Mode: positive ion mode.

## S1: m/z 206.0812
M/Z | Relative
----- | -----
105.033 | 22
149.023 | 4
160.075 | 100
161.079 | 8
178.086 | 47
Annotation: No confident match or formula. Observed at 28.9 min.

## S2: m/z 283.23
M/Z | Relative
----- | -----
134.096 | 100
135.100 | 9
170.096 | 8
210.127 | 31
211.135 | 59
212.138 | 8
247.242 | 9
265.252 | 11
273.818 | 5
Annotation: Not annotated. Observed at 30.5 min.

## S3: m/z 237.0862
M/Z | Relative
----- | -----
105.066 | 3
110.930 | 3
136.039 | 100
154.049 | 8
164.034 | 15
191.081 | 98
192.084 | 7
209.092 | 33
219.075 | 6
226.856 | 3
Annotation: Small ions: 154.049 C7H8NO3+. Observed at 25.2 min.

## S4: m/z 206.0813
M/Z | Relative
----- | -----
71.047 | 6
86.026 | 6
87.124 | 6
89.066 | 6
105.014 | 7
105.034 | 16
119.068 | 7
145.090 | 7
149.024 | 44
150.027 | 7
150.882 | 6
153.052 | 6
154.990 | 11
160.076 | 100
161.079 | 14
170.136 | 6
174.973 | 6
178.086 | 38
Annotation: Not annotated. Observed at 26.4 min.

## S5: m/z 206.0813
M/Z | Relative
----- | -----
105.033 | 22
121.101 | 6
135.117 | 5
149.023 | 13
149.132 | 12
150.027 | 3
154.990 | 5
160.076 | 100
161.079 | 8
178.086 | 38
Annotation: Unknown. Observed at 27.4 min.

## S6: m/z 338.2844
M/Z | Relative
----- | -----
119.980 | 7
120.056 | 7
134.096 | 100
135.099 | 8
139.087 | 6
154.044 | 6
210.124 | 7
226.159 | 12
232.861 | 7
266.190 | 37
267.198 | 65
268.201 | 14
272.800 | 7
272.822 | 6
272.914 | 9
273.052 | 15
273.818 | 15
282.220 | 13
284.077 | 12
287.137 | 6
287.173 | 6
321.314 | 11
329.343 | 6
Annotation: Small ions: 134.096 C9H12N+. Observed at 33.9 min.

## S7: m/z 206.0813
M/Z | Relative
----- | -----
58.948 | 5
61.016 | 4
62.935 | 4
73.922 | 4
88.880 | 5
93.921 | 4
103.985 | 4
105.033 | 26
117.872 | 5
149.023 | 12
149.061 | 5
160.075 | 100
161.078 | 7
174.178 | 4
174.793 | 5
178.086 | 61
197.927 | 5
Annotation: Small ions: 149.023 C8H5O3+. Observed at 29.8 min.

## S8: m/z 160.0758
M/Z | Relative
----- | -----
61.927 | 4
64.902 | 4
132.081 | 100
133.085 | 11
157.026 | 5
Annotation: Small ions: 132.081 C9H10N+. Observed at 28.6 min.

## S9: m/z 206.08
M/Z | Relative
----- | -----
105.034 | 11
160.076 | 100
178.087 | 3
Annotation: Unassigned. Observed at 27.8 min.

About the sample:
Species named by the depositors: Bacteria
Acquired on: LTQ Orbitrap
Preparation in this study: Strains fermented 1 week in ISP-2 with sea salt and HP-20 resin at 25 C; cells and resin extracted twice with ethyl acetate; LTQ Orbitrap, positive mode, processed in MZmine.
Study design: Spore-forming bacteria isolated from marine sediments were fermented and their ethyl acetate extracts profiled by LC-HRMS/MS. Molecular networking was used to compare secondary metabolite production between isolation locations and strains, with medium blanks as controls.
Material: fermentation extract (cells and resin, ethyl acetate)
Strain: isolate KP022
Method: LTQ Orbitrap positive mode
Medium: ISP-2 broth with sea salt
Dataset: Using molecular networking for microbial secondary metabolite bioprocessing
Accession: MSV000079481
